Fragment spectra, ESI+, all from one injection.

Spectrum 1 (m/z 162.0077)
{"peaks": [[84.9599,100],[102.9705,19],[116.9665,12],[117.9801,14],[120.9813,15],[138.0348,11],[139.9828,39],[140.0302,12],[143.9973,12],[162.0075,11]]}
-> Reads as inorganic or metal-containing ion. tR 40 s.

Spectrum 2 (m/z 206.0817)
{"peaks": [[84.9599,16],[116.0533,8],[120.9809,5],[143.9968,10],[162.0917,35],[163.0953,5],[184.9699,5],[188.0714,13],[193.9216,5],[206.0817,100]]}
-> Ion formula probably C11H12NO3+. tR 42 s.

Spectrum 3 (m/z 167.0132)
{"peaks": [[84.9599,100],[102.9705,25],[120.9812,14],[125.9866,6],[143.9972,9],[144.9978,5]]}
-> Reads as inorganic or metal-containing ion. tR 42 s.

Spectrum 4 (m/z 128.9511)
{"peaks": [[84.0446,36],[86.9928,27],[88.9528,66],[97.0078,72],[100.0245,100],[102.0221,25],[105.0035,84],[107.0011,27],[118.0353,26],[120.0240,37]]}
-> No annotation. tR 42 s.

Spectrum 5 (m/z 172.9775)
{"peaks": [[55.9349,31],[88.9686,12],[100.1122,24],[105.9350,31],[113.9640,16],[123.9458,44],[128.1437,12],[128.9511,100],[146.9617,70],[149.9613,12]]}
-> Reads as inorganic or metal-containing ion. tR 43 s.

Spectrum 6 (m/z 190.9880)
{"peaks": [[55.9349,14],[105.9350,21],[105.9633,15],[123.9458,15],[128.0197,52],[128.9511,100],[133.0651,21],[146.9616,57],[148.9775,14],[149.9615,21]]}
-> Reads as inorganic or metal-containing ion. tR 45 s.

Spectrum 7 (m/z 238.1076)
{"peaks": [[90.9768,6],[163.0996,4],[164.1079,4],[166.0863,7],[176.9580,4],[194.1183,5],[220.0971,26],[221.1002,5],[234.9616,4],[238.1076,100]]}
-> C12H16NO4+; most likely C12H15NO4 as [M+H]+. No structure assigned. tR 45 s.
Peaks:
  163.0996 C10H13NO+•
  164.1079 C10H14NO+ (C2H2O3 lost)
  166.0863 C9H12NO2+ (C3H4O2 lost)
  194.1183 C11H16NO2+ (CO2 lost)
  220.0971 C12H14NO3+ (H2O lost)
  238.1076 precursor

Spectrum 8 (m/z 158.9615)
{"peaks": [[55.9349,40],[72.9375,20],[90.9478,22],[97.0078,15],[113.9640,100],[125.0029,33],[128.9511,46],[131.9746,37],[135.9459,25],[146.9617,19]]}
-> Reads as inorganic or metal-containing ion. tR 46 s.

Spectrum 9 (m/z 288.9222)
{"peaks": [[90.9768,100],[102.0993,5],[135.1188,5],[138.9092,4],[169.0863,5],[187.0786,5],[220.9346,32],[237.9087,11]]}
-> Reads as inorganic or metal-containing ion. tR 47 s.

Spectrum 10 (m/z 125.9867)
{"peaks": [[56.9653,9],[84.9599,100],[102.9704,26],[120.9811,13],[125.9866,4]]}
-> Reads as calcium adduct ion (CaC3H4NO2+). tR 48 s.

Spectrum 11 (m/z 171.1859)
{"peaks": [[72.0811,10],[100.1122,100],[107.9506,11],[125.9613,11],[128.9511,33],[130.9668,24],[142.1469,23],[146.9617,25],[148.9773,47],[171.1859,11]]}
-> C10H23N2+; most likely C10H22N2 as [M+H]+. No structure assigned. Much of the strong signal is not assigned to this ion. tR 49 s.

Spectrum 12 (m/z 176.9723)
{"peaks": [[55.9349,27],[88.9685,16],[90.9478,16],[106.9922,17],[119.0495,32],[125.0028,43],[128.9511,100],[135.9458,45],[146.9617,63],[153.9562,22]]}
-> Reads as inorganic or metal-containing ion. tR 49 s.

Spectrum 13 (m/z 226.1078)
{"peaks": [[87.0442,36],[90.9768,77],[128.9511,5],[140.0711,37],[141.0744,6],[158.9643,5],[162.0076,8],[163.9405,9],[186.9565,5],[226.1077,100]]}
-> By mass alone: 140.0711 C7H10NO2+, 87.0442 C4H7O2+. tR 50 s.

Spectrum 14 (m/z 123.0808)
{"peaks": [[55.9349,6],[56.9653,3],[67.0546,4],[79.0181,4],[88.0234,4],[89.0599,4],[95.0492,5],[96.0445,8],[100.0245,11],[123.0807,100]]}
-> Ion formula probably C8H11O+. tR 52 s.

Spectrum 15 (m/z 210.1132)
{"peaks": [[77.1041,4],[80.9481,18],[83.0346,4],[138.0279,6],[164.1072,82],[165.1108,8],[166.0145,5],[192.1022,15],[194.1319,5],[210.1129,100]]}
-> The ion is C11H16NO3+. A better scan would help confirm this. tR 52 s.
Peaks:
  164.1072 C10H14NO+ (CH2O2 lost)
  192.1022 C11H14NO2+ (H2O lost)
  210.1129 precursor

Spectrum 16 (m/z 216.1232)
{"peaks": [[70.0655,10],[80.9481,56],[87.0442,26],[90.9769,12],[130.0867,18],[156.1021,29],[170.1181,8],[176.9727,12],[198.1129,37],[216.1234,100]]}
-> C10H18NO4+; most likely C10H17NO4 as [M+H]+. No structure assigned. tR 52 s.
Peaks:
  70.0655 C4H8N+
  87.0442 C4H7O2+
  130.0867 C6H12NO2+ (C4H6O2 lost)
  156.1021 C8H14NO2+ (C2H4O2 lost)
  170.1181 C9H16NO2+ (CH2O2 lost)
  198.1129 C10H16NO3+ (H2O lost)
  216.1234 precursor

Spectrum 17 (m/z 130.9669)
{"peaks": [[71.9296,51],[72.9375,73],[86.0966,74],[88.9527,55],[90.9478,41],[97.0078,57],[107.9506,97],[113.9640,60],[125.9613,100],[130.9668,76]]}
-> Reads as iron adduct ion (FeC2H5NO2+). tR 53 s.

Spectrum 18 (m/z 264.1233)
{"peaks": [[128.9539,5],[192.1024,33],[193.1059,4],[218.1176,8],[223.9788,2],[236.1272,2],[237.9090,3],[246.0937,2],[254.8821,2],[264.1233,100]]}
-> Losses from the precursor: CH2O2 to 218.1176. Candidate ion formulas, none certain: C14H18NO4+, score 0.75. Top candidate: [M+H]+ of C14H17NO4. Under C14H18NO4+: fragment formulas: 218.1176 C13H16NO2+, 192.1024 C11H14NO2+. tR 55 s.

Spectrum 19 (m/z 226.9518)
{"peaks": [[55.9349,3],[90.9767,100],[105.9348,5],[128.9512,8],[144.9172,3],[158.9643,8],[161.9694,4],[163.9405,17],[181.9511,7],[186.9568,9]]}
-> Reads as inorganic or metal-containing ion. tR 56 s.

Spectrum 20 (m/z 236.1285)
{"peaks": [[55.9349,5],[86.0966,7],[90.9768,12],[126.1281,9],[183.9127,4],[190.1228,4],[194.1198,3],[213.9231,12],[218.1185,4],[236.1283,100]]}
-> Ion formula probably C13H18NO3+. A better scan would help confirm this. tR 56 s.

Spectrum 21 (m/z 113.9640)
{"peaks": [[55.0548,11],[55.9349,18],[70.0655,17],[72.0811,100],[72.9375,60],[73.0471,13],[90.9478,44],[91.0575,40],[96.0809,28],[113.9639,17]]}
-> Reads as iron adduct ion (FeC2H4NO+). A better scan would help confirm this. tR 58 s.

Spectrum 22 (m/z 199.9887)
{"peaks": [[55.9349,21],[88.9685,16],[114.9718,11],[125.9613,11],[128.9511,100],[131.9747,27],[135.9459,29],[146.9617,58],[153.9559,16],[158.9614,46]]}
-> Reads as inorganic or metal-containing ion. tR 60 s.

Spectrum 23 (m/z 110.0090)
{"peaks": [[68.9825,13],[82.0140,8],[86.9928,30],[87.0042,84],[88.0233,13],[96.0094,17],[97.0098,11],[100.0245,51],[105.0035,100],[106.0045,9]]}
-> Reads as magnesium adduct ion (MgC3H4NO2+). tR 60 s.

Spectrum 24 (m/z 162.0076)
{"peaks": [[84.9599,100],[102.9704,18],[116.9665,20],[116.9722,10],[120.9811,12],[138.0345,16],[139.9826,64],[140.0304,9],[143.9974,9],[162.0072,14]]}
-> Reads as inorganic or metal-containing ion. tR 61 s.

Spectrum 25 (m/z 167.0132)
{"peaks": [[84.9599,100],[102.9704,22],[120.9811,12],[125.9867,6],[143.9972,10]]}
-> Reads as inorganic or metal-containing ion. tR 66 s.

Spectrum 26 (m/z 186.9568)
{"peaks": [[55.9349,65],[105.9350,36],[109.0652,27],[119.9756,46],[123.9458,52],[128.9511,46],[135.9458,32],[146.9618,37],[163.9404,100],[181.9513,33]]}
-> Reads as inorganic or metal-containing ion. tR 66 s.

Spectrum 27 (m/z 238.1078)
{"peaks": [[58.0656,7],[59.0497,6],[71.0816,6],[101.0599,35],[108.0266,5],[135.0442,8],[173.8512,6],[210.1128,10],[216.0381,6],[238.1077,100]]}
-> Ion formula probably C12H16NO4+. tR 67 s.
Candidates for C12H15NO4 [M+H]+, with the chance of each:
  4-[(4-methoxy-4-oxobutyl)amino]benzoic acid, COC(=O)CCCNc1ccc(C(=O)O)cc1, p=16%
  none of these, p=84%
Peaks:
  58.0656 C3H8N+
  59.0497 C3H7O+
  101.0599 C5H9O2+
  135.0442 C8H7O2+
  210.1128 C11H16NO3+ (CO lost)
  238.1077 precursor

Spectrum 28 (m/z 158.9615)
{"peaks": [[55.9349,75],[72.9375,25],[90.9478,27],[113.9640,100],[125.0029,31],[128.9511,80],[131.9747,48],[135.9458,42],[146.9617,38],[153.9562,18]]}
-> Reads as inorganic or metal-containing ion. tR 67 s.

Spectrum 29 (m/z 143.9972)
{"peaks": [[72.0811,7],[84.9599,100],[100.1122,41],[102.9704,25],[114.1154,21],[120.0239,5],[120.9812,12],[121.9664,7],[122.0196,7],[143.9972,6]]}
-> Unassigned. tR 71 s.

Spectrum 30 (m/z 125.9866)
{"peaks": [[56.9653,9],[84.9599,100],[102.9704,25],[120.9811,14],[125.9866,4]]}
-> Reads as calcium adduct ion (CaC3H4NO2+). tR 73 s.

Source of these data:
Mass spectrometer: Q Exactive
Run type: pooled QC
Dataset: Nicotine Feeding Response Metabolomics
Tags: nicotine, untargetted metabolomics
Accession: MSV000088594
